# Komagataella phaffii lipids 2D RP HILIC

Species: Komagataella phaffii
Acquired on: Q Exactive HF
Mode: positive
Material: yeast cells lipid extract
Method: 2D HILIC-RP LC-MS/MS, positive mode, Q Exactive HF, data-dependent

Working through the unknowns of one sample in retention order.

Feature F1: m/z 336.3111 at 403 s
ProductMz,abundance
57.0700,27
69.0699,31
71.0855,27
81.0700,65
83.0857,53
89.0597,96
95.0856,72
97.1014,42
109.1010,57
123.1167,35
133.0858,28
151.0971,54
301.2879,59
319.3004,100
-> The ion is C18H42NO4+. (p = 0.99).
Peak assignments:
- 57.0700 = C4H9+
- 69.0699 = C5H9+
- 71.0855 = C5H11+
- 81.0700 = C6H9+
- 83.0857 = C6H11+
- 95.0856 = C7H11+
- 97.1014 = C7H13+
- 109.1010 = C8H13+
- 123.1167 = C9H15+
- 151.0971 = C6H15O4+

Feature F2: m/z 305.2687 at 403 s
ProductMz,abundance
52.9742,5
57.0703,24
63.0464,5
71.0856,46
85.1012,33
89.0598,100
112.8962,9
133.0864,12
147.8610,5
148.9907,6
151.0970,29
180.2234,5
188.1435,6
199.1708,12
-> [M+H]+ of C17H36O4; a weak lead is 2-[2-(2-undecoxyethoxy)ethoxy]ethanol, CCCCCCCCCCCOCCOCCOCCO or something close to it. (p = 0.52).
Peak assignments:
- 57.0703 = C4H9+
- 71.0856 = C5H11+
- 85.1012 = C6H13+
- 151.0970 = C6H15O4+
Ranked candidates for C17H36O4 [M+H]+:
- 2-[2-(2-undecoxyethoxy)ethoxy]ethanol, CCCCCCCCCCCOCCOCCOCCO, p=0.40
- 2-[2-[2-(2-methyldecoxy)ethoxy]ethoxy]ethanol, CCCCCCCCC(C)COCCOCCOCCO, p=0.04
- other, p=0.56

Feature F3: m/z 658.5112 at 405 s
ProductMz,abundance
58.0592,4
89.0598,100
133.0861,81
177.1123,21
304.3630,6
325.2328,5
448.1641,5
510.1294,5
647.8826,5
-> Likely formula C33H68O11 ([M+NH4]+, ion C33H72NO11+). (p = 0.77).
Peak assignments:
- 89.0598 = C4H9O2+
- 133.0861 = C6H13O3+
- 177.1123 = C8H17O4+
Ranked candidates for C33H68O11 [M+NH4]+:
- C13-Alcohol-10-ethoxylate, CCCCCCCCCCCCCOCCOCCOCCOCCOCCOCCOCCOCCOCCOCCO, p=0.23
- CCCCCCCCCCCC(C)OCCOCCOCCOCCOCCOCCOCCOCCOCCOCCO, p=0.20
- CC(C)CCCCCCCCCCOCCOCCOCCOCCOCCOCCOCCOCCOCCOCCO, p=0.05
- other, p=0.52

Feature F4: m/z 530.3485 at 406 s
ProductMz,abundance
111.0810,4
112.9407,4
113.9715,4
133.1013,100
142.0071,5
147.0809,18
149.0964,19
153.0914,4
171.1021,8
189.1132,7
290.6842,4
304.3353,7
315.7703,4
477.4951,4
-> Likely formula C31H44O6 ([M+NH4]+, ion C31H48NO6+). (p = 0.72).
Peak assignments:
- 111.0810 = C7H11O+
- 133.1013 = C10H13+
- 147.0809 = C10H11O+
- 149.0964 = C10H13O+
- 171.1021 = C9H15O3+
- 189.1132 = C9H17O4+

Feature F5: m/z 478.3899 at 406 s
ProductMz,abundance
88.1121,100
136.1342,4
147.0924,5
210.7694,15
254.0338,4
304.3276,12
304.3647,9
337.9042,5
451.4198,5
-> Ion formula probably C29H52NO4+. Class: Steroids and steroid derivatives. (p = 0.83).
Peak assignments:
- 88.1121 = C5H14N+

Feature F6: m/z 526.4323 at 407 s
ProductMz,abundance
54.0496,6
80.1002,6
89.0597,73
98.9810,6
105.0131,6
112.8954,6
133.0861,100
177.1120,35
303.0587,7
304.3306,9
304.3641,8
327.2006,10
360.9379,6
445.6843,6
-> Ion formula probably C27H60NO8+. This spectrum alone may not be enough to confirm it. (p = 0.69).
Peak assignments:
- 327.2006 = C14H31O8+
Ranked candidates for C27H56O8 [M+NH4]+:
- CCCCCCCCCCCCCOCCOCCOCCOCCOCCOCCOCCO, p=0.11
- CC(C)CCCCCCCCCCOCCOCCOCCOCCOCCOCCOCCO, p=0.09
- other, p=0.80

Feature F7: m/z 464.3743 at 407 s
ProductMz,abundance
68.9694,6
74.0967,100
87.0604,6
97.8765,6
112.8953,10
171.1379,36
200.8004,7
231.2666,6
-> Ion formula probably C28H50NO4+. (p = 0.86).
Peak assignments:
- 74.0967 = C4H12N+
- 171.1379 = C10H19O2+

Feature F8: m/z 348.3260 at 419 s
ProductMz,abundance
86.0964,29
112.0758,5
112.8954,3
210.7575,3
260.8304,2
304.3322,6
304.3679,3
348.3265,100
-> The ion is C23H42NO+. Class: Piperidines. This scan alone may not settle the call. (p = 0.98).
Peak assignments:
- 86.0964 = C5H12N+
- 112.0758 = C6H10NO+
- 348.3265 = C23H42NO+ precursor

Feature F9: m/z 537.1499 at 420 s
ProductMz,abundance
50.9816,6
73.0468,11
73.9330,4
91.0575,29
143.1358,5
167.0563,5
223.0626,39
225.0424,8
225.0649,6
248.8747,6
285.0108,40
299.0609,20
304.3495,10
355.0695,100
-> Reads as siloxane background ion. (p = 0.95)

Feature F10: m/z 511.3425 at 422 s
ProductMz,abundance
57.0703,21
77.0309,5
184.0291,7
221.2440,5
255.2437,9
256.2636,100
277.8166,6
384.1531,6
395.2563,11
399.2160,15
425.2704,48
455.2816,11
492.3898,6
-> Losses from the precursor: C4H8 to 455.2816. Low-mass fragments fit 57.0703 C4H9+.

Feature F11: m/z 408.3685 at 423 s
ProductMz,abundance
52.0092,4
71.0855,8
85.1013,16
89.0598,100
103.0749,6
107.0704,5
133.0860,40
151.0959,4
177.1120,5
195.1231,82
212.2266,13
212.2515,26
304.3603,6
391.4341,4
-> [M+NH4]+ of C22H46O5; a weak lead is 2-[2-[2-(2-tetradecoxyethoxy)ethoxy]ethoxy]ethanol, CCCCCCCCCCCCCCOCCOCCOCCOCCO or something close to it. (p = 0.62).
Peak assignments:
- 71.0855 = C5H11+
- 85.1013 = C6H13+
- 103.0749 = C5H11O2+
- 107.0704 = C4H11O3+
- 151.0959 = C6H15O4+
- 195.1231 = C8H19O5+
Ranked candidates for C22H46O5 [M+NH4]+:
- 2-[2-[2-(2-tetradecoxyethoxy)ethoxy]ethoxy]ethanol, CCCCCCCCCCCCCCOCCOCCOCCOCCO, p=0.62
- other, p=0.38

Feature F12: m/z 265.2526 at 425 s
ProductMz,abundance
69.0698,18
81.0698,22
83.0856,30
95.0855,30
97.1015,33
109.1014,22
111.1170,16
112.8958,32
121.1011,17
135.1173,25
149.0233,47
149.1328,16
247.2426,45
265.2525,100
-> The ion is C18H33O+. (p = 1.00).
Peak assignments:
- 69.0698 = C5H9+
- 81.0698 = C6H9+
- 83.0856 = C6H11+
- 95.0855 = C7H11+
- 97.1015 = C7H13+
- 109.1014 = C8H13+
- 111.1170 = C8H15+
- 121.1011 = C9H13+
- 135.1173 = C10H15+
- 149.1328 = C11H17+
- 247.2426 = C18H31+ loss of H2O
- 265.2525 = C18H33O+ precursor

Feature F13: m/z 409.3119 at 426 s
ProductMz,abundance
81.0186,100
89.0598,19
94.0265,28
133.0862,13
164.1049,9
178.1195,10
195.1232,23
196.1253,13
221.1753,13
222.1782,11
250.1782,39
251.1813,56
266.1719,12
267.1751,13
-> Low-mass fragments fit 133.0862 C6H13O3+, 89.0598 C4H9O2+. Commonly read as 89.0598 (polyethylene glycol unit), though other structures fit.

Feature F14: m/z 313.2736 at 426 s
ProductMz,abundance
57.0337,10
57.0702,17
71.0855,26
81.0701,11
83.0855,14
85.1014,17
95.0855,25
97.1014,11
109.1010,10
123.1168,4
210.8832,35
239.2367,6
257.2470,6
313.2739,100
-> The ion is C19H37O3+. Class: Glycerolipids. (p = 1.00).
Peak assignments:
- 57.0337 = C3H5O+
- 57.0702 = C4H9+
- 71.0855 = C5H11+
- 81.0701 = C6H9+
- 83.0855 = C6H11+
- 85.1014 = C6H13+
- 95.0855 = C7H11+
- 97.1014 = C7H13+
- 109.1010 = C8H13+
- 123.1168 = C9H15+
- 239.2367 = C16H31O+ loss of C3H6O2
- 257.2470 = C16H33O2+ loss of C3H4O
- 313.2739 = C19H37O3+ precursor

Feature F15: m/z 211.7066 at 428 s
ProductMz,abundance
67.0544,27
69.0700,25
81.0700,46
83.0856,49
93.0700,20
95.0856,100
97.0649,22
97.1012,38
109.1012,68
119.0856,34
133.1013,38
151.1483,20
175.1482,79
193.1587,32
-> No confident match or formula.

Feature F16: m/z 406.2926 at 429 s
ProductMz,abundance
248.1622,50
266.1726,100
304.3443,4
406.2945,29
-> Ion formula probably C22H41NNaO4+. (p = 0.65).
Peak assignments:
- 248.1622 = C13H23NNaO2+
- 266.1726 = C13H25NNaO3+
- 406.2945 = C22H41NNaO4+ precursor

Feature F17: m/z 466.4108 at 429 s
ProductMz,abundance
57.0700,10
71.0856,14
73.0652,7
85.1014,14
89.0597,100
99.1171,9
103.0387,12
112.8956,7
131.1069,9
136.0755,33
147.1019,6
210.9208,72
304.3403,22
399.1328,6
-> Ion formula probably C25H56NO6+. This scan alone may not settle the call. (p = 0.88).
Peak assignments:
- 57.0700 = C4H9+
- 71.0856 = C5H11+
- 73.0652 = C4H9O+
- 85.1014 = C6H13+
- 99.1171 = C7H15+
- 103.0387 = C4H7O3+
- 131.1069 = C7H15O2+
- 147.1019 = C7H15O3+

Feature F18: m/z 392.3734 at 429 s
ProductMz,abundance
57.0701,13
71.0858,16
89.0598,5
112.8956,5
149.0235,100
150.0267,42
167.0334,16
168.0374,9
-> Likely formula C22H46O4 ([M+NH4]+, ion C22H50NO4+).

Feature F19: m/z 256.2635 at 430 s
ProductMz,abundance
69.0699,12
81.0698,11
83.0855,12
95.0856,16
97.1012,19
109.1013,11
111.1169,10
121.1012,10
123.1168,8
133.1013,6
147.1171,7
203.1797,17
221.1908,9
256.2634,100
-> Likely formula C16H33NO ([M+H]+, ion C16H34NO+). (p = 0.73).
Peak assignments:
- 69.0699 = C5H9+
- 81.0698 = C6H9+
- 83.0855 = C6H11+
- 95.0856 = C7H11+
- 97.1012 = C7H13+
- 109.1013 = C8H13+
- 111.1169 = C8H15+
- 121.1012 = C9H13+
- 123.1168 = C9H15+
- 256.2634 = C16H34NO+ precursor
Ranked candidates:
- Palmitamide, CCCCCCCCCCCCCCCC(N)=O as [M+H]+, p=0.30
- hexadec-9-en-2-one, CCCCCCC=CCCCCCCC(C)=O as [M+NH4]+, p=0.03
- other, p=0.67

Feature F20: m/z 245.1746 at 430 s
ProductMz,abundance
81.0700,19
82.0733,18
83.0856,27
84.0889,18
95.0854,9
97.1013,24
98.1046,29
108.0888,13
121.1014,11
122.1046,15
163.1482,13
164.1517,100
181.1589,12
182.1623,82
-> Likely formula C13H24O4 ([M+H]+, ion C13H25O4+). Some main peaks are unassigned, so the spectrum may be mixed.

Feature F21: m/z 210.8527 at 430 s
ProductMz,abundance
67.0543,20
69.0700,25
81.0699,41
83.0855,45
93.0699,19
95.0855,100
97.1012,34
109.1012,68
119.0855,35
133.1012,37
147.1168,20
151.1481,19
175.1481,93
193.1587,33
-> Not annotated.

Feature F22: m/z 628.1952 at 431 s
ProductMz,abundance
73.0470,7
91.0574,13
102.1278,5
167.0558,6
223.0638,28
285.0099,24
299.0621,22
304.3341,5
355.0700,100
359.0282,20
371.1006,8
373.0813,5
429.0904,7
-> Reads as siloxane background ion. (p = 0.95)

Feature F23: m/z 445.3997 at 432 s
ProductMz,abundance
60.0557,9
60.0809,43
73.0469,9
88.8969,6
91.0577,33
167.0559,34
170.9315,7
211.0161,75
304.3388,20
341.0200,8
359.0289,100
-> Reads as siloxane background ion. (p = 0.95)

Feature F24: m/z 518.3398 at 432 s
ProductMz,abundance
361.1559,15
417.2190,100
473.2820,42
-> Formula candidates: C30H49NO4P+ (80% of fragment height). Losses from the precursor: C2H7N to 473.2820.

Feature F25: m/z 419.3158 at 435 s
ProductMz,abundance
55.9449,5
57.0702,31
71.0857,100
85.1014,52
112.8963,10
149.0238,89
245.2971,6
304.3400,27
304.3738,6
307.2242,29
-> Likely formula C26H42O4 ([M+H]+, ion C26H43O4+). (p = 0.95).
Peak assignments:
- 57.0702 = C4H9+
- 71.0857 = C5H11+
- 85.1014 = C6H13+
- 149.0238 = C8H5O3+
Ranked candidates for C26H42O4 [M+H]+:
- Diisononyl phthalate, CC(C)CCCCCCOC(=O)c1ccccc1C(=O)OCCCCCCC(C)C, p=0.30
- Bis(3,5,5-trimethylhexyl) phthalate, CC(CCOC(=O)c1ccccc1C(=O)OCCC(C)CC(C)(C)C)CC(C)(C)C, p=0.05
- bis(2,4-dimethylheptyl) benzene-1,2-dicarboxylate, CCCC(C)CC(C)COC(=O)c1ccccc1C(=O)OCC(C)CC(C)CCC, p=0.03
- other, p=0.62

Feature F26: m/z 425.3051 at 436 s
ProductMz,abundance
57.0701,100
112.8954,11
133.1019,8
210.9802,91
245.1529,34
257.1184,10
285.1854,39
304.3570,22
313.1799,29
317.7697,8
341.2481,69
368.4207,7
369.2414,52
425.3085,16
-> Ion formula probably C28H41O3+. (p = 0.61).
Peak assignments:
- 57.0701 = C4H9+
- 133.1019 = C10H13+
- 245.1529 = C16H21O2+
- 257.1184 = C16H17O3+
- 285.1854 = C19H25O2+
- 313.1799 = C20H25O3+
- 341.2481 = C23H33O2+ loss of C5H8O
- 369.2414 = C24H33O3+ loss of C4H8
- 425.3085 = C28H41O3+ precursor

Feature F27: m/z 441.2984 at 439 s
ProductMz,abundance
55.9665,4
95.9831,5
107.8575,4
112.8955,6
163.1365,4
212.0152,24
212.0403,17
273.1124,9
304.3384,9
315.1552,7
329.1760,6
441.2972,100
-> The ion is C26H42NaO4+. This ion alone may not settle the call.

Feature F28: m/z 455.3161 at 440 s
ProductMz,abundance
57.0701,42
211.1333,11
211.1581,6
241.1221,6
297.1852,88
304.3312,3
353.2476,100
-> Ion formula probably C29H43O4+. (p = 0.53).
Peak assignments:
- 57.0701 = C4H9+
- 211.1333 = C12H19O3+
- 241.1221 = C16H17O2+
- 297.1852 = C20H25O2+
- 353.2476 = C24H33O2+

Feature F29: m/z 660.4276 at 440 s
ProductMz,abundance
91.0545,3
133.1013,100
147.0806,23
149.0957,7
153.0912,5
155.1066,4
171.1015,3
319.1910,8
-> Formula candidates: C41H58NO6+ (92% of fragment height). Low-mass fragments fit 133.1013 C10H13+.
